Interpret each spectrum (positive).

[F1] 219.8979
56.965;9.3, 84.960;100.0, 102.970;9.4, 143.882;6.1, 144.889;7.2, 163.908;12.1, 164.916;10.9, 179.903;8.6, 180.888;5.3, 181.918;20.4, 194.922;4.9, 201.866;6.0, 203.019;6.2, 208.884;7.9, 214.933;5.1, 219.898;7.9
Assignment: Reads as inorganic or metal-containing ion. Estimated probability 0.80. Elutes at 7.0 min.

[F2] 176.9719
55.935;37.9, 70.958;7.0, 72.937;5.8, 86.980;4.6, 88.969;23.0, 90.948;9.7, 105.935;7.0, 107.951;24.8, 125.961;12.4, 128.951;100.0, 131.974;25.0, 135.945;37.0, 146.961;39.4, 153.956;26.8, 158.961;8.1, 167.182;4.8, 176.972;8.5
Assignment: Reads as inorganic or metal-containing ion. Estimated probability 0.80. Elutes at 6.9 min.

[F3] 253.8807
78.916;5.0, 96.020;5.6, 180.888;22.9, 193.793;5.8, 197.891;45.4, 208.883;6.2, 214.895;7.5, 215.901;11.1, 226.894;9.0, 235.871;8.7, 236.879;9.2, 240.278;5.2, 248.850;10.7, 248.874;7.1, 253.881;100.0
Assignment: Reads as inorganic or metal-containing ion. Estimated probability 0.80. Elutes at 7.0 min.

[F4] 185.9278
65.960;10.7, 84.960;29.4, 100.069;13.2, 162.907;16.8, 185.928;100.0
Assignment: Reads as inorganic or metal-containing ion. Estimated probability 0.65. Elutes at 7.1 min.

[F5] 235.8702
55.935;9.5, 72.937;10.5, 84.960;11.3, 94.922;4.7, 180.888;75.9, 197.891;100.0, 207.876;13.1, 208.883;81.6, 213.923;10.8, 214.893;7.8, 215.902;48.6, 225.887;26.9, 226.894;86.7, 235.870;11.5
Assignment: Reads as inorganic or metal-containing ion. Estimated probability 0.80. Elutes at 6.9 min.

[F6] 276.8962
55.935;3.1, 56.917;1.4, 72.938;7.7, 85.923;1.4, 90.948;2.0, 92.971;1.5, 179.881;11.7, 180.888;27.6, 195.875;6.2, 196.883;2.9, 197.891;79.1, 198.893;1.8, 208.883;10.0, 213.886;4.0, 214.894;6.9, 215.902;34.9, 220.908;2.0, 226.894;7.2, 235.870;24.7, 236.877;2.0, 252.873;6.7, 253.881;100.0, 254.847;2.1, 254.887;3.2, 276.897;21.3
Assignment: Reads as inorganic or metal-containing ion. Estimated probability 0.80. Elutes at 7.0 min.

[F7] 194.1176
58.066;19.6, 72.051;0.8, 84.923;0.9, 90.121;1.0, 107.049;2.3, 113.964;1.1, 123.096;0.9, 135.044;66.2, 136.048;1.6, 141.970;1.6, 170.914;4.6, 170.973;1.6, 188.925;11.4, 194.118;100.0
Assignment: [M]+ of C11H16NO2; best candidate, uncertain: (4-carboxyphenyl)methyl-trimethylazanium, C[N+](C)(C)Cc1ccc(C(=O)O)cc1. This scan alone may not settle the call. Estimated probability 0.62. Elutes at 6.9 min.
Chance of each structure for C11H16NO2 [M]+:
  (4-carboxyphenyl)methyl-trimethylazanium, C[N+](C)(C)Cc1ccc(C(=O)O)cc1 (0.62)
  (3-carboxyphenyl)methyl-trimethylazanium, C[N+](C)(C)Cc1cccc(C(=O)O)c1 (0.03)
  other (0.35)
Peak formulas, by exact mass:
  194.118: precursor
  135.044: C8H7O2+
  58.066: C3H8N+

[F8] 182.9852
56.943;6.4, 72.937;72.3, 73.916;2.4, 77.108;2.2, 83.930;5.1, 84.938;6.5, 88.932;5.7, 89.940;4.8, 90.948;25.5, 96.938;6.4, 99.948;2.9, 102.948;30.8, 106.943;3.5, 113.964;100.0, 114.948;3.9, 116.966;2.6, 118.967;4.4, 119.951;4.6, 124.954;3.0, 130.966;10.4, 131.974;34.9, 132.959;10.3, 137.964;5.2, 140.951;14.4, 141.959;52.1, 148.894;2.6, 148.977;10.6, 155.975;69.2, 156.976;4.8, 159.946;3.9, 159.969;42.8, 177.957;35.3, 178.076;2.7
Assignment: Reads as inorganic or metal-containing ion. Estimated probability 0.80. Elutes at 6.9 min.

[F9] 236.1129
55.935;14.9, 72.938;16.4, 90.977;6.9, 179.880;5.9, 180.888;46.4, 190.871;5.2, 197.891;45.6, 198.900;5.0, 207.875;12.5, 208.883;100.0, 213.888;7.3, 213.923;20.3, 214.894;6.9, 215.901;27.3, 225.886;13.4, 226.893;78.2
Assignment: Reads as inorganic or metal-containing ion. Estimated probability 0.80. Elutes at 6.9 min.

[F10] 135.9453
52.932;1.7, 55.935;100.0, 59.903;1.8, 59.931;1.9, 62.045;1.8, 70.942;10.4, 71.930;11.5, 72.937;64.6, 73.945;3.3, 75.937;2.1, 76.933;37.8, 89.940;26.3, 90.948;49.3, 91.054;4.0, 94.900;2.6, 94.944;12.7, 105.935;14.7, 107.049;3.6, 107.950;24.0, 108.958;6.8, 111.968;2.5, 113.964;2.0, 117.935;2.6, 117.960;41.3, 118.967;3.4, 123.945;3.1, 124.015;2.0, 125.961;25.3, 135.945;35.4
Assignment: Reads as inorganic or metal-containing ion. Estimated probability 0.80. Elutes at 7.0 min.

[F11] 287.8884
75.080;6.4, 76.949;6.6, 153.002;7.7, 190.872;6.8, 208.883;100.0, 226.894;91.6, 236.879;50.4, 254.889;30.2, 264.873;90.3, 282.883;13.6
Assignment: Reads as inorganic or metal-containing ion. Estimated probability 0.80. Elutes at 7.0 min.

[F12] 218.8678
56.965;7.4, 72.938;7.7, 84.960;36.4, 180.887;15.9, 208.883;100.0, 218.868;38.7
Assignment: Reads as inorganic or metal-containing ion. Estimated probability 0.80. Elutes at 7.0 min.

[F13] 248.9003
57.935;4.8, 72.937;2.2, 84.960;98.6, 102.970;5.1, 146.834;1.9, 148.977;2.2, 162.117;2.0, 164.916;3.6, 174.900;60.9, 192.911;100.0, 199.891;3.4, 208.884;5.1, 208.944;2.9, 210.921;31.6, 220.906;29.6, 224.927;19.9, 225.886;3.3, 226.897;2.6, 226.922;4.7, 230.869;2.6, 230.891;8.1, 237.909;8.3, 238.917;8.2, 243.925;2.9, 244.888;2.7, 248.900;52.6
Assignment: Reads as inorganic or metal-containing ion. Estimated probability 0.80. Elutes at 7.0 min.

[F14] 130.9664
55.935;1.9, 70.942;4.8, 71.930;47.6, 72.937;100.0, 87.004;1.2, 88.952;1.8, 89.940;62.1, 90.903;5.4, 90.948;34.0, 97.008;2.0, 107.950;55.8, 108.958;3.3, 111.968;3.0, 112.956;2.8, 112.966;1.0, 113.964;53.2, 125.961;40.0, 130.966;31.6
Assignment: Reads as inorganic or metal-containing ion. Estimated probability 0.80. Elutes at 6.9 min.

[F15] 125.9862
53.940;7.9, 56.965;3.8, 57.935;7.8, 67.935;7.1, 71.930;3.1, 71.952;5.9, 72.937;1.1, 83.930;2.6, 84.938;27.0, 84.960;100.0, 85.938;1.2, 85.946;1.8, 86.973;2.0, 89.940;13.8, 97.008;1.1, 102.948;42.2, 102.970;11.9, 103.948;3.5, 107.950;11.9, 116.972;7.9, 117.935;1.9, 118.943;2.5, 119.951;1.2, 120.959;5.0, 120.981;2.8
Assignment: Reads as inorganic or metal-containing ion. Estimated probability 0.80. Elutes at 7.1 min.

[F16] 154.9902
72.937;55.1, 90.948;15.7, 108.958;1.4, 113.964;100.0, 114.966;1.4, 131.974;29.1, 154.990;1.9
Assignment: Reads as inorganic or metal-containing ion. Estimated probability 0.80. Elutes at 6.9 min.

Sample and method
Instrument: Q Exactive
Run type: blank
Study: ABX 3D Mouse Plates 22-28
Accession: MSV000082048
